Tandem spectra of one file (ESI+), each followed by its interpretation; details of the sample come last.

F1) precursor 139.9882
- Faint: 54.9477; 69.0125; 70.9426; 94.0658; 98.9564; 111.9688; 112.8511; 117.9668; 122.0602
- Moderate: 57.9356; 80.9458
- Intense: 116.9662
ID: Likely inorganic or metal-containing ion. tR 16.8 min.

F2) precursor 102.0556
- Faint: 58.0660; 84.0451 [C4H6NO+ (loss of H2O)]; 97.0084
- Moderate: 56.0504 [C3H6N+ (loss of CH2O2)]; 57.0344 [C3H5O+ (loss of CH3NO)]; 60.0453 [C2H6NO+ (loss of C2H2O)]; 74.0608 [C3H8NO+ (loss of CO)]; 102.0555 [C4H8NO2+ (precursor)]
- Intense: 56.9657; 85.0291 [C4H5O2+ (loss of NH3)]
ID: Likely formula C4H7NO2 ([M+H]+, ion C4H8NO2+). tR 16.8 min.
Candidates for C4H7NO2 [M+H]+, with the chance of each: Acetoacetamide, CC(=O)CC(N)=O 17% | other 83%

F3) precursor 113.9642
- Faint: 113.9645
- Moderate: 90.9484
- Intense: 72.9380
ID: Reads as iron adduct ion (FeC2H4NO+). This scan alone may not settle the call. tR 16.8 min.

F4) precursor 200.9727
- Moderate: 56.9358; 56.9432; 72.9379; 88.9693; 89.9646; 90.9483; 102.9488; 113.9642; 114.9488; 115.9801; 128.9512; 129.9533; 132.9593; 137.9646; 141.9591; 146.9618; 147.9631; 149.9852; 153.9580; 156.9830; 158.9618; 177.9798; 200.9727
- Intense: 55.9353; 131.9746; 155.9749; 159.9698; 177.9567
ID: Likely inorganic or metal-containing ion. tR 16.7 min.

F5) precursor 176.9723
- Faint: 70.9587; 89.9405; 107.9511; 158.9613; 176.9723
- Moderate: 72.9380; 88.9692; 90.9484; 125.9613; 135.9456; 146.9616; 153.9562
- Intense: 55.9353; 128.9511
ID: Likely inorganic or metal-containing ion. tR 16.8 min.

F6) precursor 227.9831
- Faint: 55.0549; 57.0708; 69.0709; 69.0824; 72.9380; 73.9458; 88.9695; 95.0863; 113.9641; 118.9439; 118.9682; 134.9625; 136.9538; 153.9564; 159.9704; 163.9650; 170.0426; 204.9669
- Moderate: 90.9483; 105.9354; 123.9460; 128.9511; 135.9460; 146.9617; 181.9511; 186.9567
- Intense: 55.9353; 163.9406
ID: Likely inorganic or metal-containing ion. tR 16.8 min.

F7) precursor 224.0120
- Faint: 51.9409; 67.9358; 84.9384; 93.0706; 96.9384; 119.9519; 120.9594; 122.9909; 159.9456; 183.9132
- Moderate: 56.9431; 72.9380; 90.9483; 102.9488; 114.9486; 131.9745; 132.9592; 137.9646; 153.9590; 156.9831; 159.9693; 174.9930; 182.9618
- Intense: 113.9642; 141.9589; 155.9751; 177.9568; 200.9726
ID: Likely inorganic or metal-containing ion. tR 16.8 min.

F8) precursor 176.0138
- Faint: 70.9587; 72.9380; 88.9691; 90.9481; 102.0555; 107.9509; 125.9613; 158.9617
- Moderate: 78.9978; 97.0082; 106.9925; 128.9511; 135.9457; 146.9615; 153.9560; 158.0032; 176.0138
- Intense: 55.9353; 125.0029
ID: Precursor loses H2O to 158.0032. tR 16.7 min.

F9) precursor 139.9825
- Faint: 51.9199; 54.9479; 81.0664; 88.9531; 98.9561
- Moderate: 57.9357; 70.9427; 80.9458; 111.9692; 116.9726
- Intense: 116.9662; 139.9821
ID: Likely inorganic or metal-containing ion. tR 16.8 min.

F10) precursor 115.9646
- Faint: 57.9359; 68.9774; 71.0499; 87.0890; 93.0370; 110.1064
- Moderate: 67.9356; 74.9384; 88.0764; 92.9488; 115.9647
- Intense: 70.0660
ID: No confident match or formula. tR 16.7 min.

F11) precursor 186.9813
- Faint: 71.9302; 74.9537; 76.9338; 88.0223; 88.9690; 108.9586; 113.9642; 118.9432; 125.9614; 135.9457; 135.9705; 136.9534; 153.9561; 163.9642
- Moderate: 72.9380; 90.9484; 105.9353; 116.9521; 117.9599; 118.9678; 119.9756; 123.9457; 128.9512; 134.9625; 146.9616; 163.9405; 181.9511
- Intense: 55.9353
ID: Likely inorganic or metal-containing ion. tR 16.7 min.

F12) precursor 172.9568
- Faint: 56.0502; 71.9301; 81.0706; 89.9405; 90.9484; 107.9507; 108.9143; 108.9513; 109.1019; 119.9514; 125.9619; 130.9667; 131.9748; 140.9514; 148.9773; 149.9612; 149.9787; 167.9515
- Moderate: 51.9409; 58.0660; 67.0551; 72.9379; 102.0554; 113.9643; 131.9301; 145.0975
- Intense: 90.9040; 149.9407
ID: Likely inorganic or metal-containing ion. tR 16.8 min.

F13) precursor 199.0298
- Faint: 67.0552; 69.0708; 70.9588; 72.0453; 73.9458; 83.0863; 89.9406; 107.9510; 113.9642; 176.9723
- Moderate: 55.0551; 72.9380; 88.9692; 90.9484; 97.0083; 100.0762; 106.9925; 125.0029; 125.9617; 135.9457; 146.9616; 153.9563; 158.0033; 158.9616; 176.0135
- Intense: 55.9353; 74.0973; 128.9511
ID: Likely inorganic or metal-containing ion. tR 16.8 min.

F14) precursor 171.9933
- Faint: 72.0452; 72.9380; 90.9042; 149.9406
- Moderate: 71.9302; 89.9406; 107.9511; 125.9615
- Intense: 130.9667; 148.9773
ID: Likely inorganic or metal-containing ion. tR 16.8 min.

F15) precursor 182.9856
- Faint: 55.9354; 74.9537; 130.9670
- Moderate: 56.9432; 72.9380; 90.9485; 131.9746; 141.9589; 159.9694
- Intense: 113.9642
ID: Likely inorganic or metal-containing ion. tR 16.7 min.

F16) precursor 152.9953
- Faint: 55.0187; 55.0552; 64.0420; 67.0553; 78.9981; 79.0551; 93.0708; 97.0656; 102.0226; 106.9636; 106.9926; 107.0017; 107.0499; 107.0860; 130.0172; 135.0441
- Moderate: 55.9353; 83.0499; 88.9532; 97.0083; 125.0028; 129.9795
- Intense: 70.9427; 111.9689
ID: No confident match or formula. tR 16.8 min.

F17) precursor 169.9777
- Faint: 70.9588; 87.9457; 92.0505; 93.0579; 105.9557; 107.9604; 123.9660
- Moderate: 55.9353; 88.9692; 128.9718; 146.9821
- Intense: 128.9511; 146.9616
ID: Likely inorganic or metal-containing ion. tR 16.8 min.

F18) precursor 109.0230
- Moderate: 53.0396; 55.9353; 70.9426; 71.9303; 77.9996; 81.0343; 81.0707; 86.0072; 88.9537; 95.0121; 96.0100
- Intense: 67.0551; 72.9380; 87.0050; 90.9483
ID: No annotation. tR 16.8 min.

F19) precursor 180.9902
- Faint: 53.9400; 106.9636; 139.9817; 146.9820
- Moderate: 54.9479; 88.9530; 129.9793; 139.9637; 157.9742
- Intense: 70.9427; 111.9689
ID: Likely inorganic or metal-containing ion. tR 16.8 min.

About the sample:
Organism: Mus musculus domesticus
Instrument: Q Exactive
Material: serum
Study: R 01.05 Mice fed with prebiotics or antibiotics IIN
Tags: Mice serum, antibiotics, prebiotics
